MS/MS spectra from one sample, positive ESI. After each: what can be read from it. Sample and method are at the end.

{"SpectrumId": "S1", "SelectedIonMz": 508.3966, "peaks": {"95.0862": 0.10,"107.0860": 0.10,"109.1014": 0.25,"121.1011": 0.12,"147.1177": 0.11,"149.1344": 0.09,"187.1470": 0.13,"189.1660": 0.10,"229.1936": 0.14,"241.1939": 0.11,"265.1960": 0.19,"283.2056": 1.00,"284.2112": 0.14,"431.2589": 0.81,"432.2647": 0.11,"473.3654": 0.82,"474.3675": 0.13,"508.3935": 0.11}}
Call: Tentative composition C30H54NO5+. tR 9.6 min.

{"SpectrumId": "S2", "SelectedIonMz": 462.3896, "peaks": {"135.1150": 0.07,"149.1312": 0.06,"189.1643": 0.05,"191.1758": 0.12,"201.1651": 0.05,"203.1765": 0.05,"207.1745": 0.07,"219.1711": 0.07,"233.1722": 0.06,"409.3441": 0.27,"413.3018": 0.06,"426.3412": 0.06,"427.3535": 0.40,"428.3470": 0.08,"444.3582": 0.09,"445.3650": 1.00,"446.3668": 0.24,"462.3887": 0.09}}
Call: Precursor loses H2O + NH3 to 427.3535. Formula candidates: C29H52NO3+ (score 0.53, explains 44%). Under C29H52NO3+: fragments: 445.3650 C29H49O3+, 427.3535 C29H47O2+, 409.3441 C29H45O+, 135.1150 C10H15+. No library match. tR 8.5 min.

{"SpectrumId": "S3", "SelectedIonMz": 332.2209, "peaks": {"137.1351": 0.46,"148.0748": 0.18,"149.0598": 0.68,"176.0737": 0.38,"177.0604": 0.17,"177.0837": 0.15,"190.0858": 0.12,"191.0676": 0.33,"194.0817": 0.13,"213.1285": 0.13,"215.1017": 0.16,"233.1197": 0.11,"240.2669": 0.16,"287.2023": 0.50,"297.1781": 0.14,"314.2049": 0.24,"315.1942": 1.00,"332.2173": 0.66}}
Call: Precursor loses NH3 to 315.1942. Formula: undetermined. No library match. tR 8.2 min.

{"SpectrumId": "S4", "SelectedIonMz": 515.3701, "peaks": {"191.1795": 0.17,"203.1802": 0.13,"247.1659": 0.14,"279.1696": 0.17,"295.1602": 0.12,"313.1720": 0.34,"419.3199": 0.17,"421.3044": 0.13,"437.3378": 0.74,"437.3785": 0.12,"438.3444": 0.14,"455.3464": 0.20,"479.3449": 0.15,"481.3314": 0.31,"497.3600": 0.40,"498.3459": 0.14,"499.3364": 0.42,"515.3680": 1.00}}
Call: Ion formula C32H51O5+; adduct and structure open. tR 9.9 min.

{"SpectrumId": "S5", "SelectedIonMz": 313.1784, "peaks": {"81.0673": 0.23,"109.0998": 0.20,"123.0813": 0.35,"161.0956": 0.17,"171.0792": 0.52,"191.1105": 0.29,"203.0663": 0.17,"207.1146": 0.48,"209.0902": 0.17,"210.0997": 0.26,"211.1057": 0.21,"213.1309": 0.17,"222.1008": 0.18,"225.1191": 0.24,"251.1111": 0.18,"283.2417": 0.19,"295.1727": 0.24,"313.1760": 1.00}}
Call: Ion formula C20H25O3+; adduct and structure open. Some main peaks are unassigned, so the spectrum may be mixed. tR 9.5 min.

{"SpectrumId": "S6", "SelectedIonMz": 490.3865, "peaks": {"109.1004": [0.08, "C8H13+"],"121.0995": 0.08,"187.1452": 0.07,"189.1620": [0.14, "C14H21+"],"313.1772": 0.13,"329.2453": [0.16, "C22H33O2+"],"339.2667": 0.09,"379.2942": 0.14,"397.3069": [0.51, "C27H41O2+ (C3H11NO2 lost)"],"398.3097": 0.08,"421.3450": 0.14,"437.3389": [0.14, "C30H45O2+ (2 H2O + NH3 lost)"],"439.3535": 1.00,"440.3559": 0.21,"455.3483": [0.78, "C30H47O3+ (H2O + NH3 lost)"],"456.3487": 0.15,"473.3586": [0.36, "C30H49O4+ (NH3 lost)"],"490.3836": [0.13, "C30H52NO4+ precursor"]}}
Call: Likely formula C30H48O4 ([M+NH4]+, ion C30H52NO4+). tR 9.7 min.

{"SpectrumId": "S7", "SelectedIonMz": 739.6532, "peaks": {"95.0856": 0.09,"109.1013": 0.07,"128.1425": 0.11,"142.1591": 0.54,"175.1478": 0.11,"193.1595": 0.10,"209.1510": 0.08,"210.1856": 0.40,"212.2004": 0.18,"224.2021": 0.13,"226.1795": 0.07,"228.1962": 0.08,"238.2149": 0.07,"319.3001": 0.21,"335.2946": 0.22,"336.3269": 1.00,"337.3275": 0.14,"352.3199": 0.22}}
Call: Low-mass fragments fit 128.1425 C8H18N+, 95.0856 C7H11+. Formula: undetermined. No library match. tR 9.3 min.

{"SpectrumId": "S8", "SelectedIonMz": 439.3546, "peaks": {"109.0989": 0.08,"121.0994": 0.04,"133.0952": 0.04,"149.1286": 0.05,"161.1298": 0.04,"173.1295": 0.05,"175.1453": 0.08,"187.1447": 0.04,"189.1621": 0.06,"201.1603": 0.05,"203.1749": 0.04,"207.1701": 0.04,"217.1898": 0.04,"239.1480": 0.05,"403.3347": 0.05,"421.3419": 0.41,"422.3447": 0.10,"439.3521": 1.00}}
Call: Tentative composition C30H47O2+. Possibly formed in the source. tR 8.9 min.

{"SpectrumId": "S9", "SelectedIonMz": 468.3865, "peaks": {"89.0584": 0.18,"121.0995": 0.04,"133.0862": 0.34,"177.1123": 0.20,"195.1171": 0.04,"213.2221": 0.04,"221.1378": 0.06,"257.2468": [0.09, "C16H33O2+"],"283.1756": 0.24,"301.2722": 0.06,"433.3097": 0.04,"451.3618": [1.00, "C24H51O7+ (NH3 lost)"],"452.3662": 0.18,"468.3863": [0.50, "C24H54NO7+ precursor"]}}
Call: Tentative composition C24H54NO7+. This spectrum alone may not be enough to confirm it. tR 8.6 min.

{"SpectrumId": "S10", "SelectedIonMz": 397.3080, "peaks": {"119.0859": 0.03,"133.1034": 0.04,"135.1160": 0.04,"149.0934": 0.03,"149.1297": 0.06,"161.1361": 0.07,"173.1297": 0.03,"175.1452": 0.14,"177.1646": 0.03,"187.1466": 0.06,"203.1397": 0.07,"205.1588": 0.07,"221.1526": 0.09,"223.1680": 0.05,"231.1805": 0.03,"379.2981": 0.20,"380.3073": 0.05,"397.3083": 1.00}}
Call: Tentative composition C27H41O2+. Possibly formed in the source. tR 9.0 min.

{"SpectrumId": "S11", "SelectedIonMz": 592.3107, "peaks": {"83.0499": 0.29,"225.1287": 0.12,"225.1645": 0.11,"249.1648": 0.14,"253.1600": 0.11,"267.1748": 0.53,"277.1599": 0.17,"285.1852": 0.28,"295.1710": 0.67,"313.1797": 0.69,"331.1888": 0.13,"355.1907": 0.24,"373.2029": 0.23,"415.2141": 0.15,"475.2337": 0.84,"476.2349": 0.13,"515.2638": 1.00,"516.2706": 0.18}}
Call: Ion formula C31H46NO10+; adduct and structure open. tR 8.0 min.

{"SpectrumId": "S12", "SelectedIonMz": 490.3870, "peaks": {"109.0994": 0.14,"161.1320": [0.15, "C12H17+"],"175.1466": [0.16, "C13H19+"],"295.1708": 0.17,"313.1799": 0.97,"314.1826": 0.14,"379.2984": [0.28, "C27H39O+"],"395.2986": [0.13, "C23H41NO4+•"],"397.3090": [0.49, "C27H41O2+ (C3H11NO2 lost)"],"421.3487": 0.25,"437.3396": [0.36, "C30H45O2+ (2 H2O + NH3 lost)"],"439.3559": 0.75,"440.3584": 0.18,"455.3493": [1.00, "C30H47O3+ (H2O + NH3 lost)"],"456.3540": 0.20,"473.3600": [0.80, "C30H49O4+ (NH3 lost)"],"474.3626": 0.13,"490.3877": [0.45, "C30H52NO4+ precursor"]}}
Call: Likely formula C30H48O4 ([M+NH4]+, ion C30H52NO4+). tR 9.2 min.

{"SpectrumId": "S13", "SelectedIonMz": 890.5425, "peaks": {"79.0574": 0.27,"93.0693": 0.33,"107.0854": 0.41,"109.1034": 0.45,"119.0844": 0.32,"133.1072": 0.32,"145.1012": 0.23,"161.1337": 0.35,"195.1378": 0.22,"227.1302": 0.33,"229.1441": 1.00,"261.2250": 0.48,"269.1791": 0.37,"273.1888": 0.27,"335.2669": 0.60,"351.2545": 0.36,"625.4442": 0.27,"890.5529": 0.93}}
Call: Low-mass fragments fit 119.0844 C9H11+, 107.0854 C8H11+, 93.0693 C7H9+. Formula: undetermined. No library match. tR 7.7 min.

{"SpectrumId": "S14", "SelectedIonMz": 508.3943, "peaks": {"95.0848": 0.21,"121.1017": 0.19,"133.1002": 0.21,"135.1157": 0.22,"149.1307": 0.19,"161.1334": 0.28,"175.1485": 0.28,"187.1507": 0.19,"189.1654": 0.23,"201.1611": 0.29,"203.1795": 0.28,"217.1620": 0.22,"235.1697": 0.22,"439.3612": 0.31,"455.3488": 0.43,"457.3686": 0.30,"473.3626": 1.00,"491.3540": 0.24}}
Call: Low-mass fragments fit 135.1157 C10H15+, 133.1002 C10H13+, 95.0848 C7H11+. Formula: undetermined. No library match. tR 7.6 min.

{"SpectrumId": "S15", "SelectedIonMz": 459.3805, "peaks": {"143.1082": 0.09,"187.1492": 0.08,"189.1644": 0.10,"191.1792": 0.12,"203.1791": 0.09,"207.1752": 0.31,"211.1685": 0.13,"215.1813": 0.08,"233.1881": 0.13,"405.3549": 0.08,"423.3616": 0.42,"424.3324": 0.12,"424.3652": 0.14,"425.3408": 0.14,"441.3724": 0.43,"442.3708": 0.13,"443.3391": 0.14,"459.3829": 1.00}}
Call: Formula: undetermined. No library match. tR 9.8 min.

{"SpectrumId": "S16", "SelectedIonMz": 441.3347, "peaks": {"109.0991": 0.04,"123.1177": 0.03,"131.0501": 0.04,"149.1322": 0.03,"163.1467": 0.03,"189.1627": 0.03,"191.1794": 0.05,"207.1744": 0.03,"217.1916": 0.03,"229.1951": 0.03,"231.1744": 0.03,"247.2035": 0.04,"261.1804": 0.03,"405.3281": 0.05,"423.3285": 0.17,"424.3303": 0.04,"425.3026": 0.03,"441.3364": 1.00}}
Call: Low-mass fragments fit 163.1467 C12H19+. Formula: undetermined. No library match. tR 8.1 min.

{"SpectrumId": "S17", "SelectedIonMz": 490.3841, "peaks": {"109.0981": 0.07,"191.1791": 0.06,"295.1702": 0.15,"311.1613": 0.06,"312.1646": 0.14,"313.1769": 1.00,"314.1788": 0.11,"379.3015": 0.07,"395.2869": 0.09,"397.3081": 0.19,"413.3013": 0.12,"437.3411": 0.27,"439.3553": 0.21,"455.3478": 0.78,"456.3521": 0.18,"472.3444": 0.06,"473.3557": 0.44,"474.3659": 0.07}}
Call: Tentative composition C30H52NO4+. This scan alone may not settle the call. tR 7.9 min.

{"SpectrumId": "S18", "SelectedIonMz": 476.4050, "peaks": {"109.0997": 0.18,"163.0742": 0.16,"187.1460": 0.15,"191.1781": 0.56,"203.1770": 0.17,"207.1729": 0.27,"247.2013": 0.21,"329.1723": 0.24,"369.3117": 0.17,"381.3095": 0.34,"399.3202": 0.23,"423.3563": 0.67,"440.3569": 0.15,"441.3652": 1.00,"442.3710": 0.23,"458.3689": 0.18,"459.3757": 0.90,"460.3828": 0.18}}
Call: Tentative composition C30H54NO3+. This scan alone may not settle the call. tR 10.0 min.

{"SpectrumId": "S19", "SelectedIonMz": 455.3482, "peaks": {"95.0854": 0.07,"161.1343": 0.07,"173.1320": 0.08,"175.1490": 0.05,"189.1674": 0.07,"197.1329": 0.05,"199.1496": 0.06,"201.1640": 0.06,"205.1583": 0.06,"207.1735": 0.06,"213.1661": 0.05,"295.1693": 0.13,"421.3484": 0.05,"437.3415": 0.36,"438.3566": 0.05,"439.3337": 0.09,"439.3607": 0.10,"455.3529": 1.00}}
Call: Low-mass fragments fit 173.1320 C13H17+, 95.0854 C7H11+. Formula: undetermined. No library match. tR 8.4 min.

{"SpectrumId": "S20", "SelectedIonMz": 508.3969, "peaks": {"95.0846": [0.39, "C7H11+"],"109.0986": 0.45,"121.1018": 0.41,"133.0995": [0.36, "C10H13+"],"135.1161": [0.61, "C10H15+"],"149.1306": 0.45,"159.1152": [0.54, "C12H15+"],"161.1311": [0.69, "C12H17+"],"173.1299": 0.50,"175.1491": 0.54,"187.1480": 0.53,"189.1616": [0.40, "C14H21+"],"191.1794": 0.39,"201.1618": [0.36, "C15H21+"],"297.2560": 0.34,"413.3416": 0.38,"473.3606": [1.00, "C30H49O4+ (H2O + NH3 lost)"],"508.3915": [0.38, "C30H54NO5+ precursor"]}}
Call: Ion formula C30H54NO5+; adduct and structure open. This scan alone may not settle the call. tR 9.0 min.

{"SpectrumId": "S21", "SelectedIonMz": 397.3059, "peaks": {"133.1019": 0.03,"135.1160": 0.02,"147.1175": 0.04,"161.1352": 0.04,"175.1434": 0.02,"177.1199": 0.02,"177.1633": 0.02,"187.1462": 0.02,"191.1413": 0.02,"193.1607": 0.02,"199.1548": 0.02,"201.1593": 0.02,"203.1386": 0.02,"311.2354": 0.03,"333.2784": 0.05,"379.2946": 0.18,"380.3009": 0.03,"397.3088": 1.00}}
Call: Precursor loses H2O to 379.2946. Low-mass fragments fit 135.1160 C10H15+. Formula candidates: C22H41N2O4+ (score 0.24, explains 57%); C25H42NaO2+ (score 0.09, explains 53%). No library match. tR 8.5 min.

{"SpectrumId": "S22", "SelectedIonMz": 455.3505, "peaks": {"109.1018": 0.05,"121.1007": 0.04,"123.1172": 0.03,"133.0998": [0.03, "C10H13+"],"161.1307": [0.04, "C12H17+"],"187.1470": [0.04, "C14H19+"],"189.1643": 0.03,"201.1635": 0.04,"205.1610": 0.04,"215.1792": 0.03,"217.1584": 0.04,"219.1730": [0.05, "C15H23O+"],"233.1892": [0.03, "C16H25O+"],"297.2596": 0.05,"419.3286": [0.09, "C30H43O+ (2 H2O lost)"],"437.3402": [0.49, "C30H45O2+ (H2O lost)"],"438.3442": 0.10,"455.3513": [1.00, "C30H47O3+ precursor"]}}
Call: Likely formula C30H46O3 ([M+H]+, ion C30H47O3+). tR 10.0 min.

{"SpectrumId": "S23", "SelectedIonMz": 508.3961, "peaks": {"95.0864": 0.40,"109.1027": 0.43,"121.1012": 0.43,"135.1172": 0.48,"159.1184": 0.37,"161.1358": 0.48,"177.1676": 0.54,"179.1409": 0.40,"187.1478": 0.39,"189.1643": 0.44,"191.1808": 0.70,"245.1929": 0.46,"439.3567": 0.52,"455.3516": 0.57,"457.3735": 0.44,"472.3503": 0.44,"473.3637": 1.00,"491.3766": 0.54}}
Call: Formula: undetermined. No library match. tR 8.0 min.

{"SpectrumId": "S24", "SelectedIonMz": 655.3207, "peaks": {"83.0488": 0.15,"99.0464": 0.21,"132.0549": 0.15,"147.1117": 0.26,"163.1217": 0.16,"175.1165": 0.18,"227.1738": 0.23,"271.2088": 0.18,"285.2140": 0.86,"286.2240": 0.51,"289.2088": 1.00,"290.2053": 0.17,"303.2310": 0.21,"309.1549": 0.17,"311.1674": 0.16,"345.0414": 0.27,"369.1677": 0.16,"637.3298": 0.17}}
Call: Low-mass fragments fit 163.1217 C10H15N2+, 147.1117 C6H15N2O2+, 132.0549 C7H6N3+, 83.0488 C5H7O+. Formula: undetermined. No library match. tR 8.0 min.

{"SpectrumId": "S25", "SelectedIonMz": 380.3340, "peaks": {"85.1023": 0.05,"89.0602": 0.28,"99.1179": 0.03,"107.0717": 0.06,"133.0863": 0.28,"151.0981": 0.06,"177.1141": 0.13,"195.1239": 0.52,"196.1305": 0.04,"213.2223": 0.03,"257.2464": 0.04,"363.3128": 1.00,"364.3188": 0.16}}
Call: Tentative composition C20H46NO5+. This scan alone may not settle the call. tR 8.6 min.

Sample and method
Organism or sample type: Euphorbia abdelkuri
Mass spectrometer: maXis
Sample metadata: material: whole plant, pooled specimens; method: LC-MS/MS reverse phase C18, ESI positive, qTOF maXis II; extract: ethyl acetate then acetonitrile; setting: botanical garden greenhouse
Title: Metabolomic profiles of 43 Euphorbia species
Keywords: Euphorbia, LC-MS
